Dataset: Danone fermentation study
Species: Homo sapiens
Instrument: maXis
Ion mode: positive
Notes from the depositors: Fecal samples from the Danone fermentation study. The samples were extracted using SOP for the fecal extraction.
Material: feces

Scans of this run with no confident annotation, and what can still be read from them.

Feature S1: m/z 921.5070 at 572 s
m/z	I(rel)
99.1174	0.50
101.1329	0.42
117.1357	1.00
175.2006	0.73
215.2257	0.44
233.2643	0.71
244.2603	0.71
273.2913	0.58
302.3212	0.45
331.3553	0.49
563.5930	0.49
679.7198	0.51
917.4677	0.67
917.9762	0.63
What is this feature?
Fragments with one fitting formula: 101.1329 C7H17+, 99.1174 C7H15+.

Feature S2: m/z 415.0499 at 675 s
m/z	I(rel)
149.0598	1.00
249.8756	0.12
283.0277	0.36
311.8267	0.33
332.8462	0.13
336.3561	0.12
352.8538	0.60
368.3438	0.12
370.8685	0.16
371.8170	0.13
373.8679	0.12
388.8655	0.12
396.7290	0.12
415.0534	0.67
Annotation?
Reads as inorganic or metal-containing ion. (p = 0.65)

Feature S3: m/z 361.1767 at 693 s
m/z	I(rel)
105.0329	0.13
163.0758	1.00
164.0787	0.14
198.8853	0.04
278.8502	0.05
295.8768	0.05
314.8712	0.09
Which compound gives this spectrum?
Candidate ion formulas, none certain: C19H25N2O5+ (score 0.18, explains 44%).
